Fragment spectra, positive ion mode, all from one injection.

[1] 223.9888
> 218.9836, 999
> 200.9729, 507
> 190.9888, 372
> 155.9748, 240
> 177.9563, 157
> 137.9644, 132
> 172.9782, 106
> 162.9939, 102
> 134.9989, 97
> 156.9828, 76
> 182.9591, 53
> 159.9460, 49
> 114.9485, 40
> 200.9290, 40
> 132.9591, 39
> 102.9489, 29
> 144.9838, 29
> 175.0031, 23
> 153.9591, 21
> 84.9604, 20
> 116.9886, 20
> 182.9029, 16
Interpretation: Reads as inorganic or metal-containing ion. Observed at 0.5 min.

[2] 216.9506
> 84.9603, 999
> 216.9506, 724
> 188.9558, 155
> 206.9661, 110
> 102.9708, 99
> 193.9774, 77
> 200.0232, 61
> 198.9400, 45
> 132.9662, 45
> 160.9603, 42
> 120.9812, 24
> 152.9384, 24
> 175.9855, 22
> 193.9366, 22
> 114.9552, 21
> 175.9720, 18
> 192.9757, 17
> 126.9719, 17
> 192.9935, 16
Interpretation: Reads as inorganic or metal-containing ion. Observed at 0.5 min.

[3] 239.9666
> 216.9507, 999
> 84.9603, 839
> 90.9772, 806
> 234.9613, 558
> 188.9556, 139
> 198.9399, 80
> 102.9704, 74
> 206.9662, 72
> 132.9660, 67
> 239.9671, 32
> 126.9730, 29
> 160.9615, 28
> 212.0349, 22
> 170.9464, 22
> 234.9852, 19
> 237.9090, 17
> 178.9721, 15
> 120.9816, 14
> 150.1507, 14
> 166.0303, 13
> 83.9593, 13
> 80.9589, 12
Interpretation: Reads as inorganic or metal-containing ion. Observed at 0.5 min.

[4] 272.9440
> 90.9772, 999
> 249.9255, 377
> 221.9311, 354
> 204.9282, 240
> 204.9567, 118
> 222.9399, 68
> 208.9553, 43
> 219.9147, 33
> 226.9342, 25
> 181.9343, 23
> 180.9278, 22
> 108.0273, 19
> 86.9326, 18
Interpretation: Reads as inorganic or metal-containing ion. Observed at 0.6 min.

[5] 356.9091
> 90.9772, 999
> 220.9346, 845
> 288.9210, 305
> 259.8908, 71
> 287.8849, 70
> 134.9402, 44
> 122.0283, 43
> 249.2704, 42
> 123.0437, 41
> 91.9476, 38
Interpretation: Reads as inorganic or metal-containing ion. A better scan would help confirm this. Observed at 0.6 min.

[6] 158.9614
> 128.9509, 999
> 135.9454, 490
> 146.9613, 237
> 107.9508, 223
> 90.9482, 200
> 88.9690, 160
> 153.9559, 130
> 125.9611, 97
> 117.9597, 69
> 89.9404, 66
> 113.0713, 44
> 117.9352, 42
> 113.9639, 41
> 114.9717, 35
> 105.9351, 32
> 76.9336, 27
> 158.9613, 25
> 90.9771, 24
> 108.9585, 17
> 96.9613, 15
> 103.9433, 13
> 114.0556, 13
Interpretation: Reads as inorganic or metal-containing ion. Observed at 0.6 min.

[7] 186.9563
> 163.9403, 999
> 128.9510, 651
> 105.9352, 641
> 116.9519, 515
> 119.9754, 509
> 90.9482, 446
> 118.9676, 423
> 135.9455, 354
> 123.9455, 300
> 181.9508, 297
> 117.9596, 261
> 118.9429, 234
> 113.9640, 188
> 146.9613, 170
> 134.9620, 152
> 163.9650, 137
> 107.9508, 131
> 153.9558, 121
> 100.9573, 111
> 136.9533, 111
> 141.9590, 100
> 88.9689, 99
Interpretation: Reads as inorganic or metal-containing ion. Observed at 0.6 min.

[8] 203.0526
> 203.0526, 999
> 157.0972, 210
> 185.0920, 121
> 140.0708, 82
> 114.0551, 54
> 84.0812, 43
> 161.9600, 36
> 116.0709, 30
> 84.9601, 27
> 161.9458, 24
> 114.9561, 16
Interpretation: Not annotated. Observed at 0.6 min.

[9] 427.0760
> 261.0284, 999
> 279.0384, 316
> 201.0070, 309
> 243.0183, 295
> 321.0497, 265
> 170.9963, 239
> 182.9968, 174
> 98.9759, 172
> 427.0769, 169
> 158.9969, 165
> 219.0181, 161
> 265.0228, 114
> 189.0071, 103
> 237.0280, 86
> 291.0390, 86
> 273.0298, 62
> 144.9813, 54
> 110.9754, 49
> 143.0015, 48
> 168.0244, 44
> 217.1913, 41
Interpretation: Reads as metal adduct ion. Observed at 0.6 min.

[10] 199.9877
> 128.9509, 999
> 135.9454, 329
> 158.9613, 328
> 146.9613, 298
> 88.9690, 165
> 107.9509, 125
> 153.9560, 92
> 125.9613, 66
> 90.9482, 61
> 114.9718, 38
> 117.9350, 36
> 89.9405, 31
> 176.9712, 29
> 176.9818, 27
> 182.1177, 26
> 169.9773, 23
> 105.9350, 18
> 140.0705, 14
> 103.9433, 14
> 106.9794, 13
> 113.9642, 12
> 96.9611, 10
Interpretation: Reads as inorganic or metal-containing ion. Observed at 0.6 min.

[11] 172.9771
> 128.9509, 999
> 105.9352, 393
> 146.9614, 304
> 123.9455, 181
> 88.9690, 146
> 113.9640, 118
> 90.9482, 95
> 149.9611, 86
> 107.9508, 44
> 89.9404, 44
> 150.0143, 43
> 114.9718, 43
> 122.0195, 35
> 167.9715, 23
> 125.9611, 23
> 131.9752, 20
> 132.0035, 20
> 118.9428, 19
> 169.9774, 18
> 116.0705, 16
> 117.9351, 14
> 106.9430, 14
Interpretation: Reads as inorganic or metal-containing ion. Observed at 0.6 min.

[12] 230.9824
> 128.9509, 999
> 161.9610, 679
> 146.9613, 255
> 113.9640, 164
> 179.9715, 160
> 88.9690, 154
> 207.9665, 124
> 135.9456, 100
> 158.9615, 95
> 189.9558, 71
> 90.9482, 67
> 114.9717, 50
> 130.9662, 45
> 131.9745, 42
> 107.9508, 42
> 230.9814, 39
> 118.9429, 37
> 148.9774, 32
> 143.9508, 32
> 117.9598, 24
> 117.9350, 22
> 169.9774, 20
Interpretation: Reads as inorganic or metal-containing ion. Observed at 0.8 min.

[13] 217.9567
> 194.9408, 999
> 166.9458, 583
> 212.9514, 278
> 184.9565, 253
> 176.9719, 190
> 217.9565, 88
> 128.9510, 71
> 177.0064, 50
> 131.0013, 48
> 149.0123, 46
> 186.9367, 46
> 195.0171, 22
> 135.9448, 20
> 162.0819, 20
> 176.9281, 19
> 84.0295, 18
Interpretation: Reads as inorganic or metal-containing ion. Observed at 0.9 min.

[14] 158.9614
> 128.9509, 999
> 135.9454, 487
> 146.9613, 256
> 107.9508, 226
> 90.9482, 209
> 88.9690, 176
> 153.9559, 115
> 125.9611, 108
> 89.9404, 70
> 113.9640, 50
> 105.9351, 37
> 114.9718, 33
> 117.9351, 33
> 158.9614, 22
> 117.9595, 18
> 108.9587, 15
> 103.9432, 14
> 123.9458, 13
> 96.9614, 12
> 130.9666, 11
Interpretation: Reads as inorganic or metal-containing ion. Observed at 1.0 min.

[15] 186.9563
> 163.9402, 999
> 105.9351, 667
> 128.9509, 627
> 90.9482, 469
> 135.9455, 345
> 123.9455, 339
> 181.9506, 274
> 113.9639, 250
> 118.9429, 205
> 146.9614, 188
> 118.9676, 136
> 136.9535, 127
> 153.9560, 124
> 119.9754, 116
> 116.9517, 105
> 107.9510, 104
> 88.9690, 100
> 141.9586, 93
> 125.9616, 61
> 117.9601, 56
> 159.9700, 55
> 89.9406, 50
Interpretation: Reads as inorganic or metal-containing ion. Observed at 1.0 min.

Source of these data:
MS platform: Q Exactive
Run type: pooled QC
Method: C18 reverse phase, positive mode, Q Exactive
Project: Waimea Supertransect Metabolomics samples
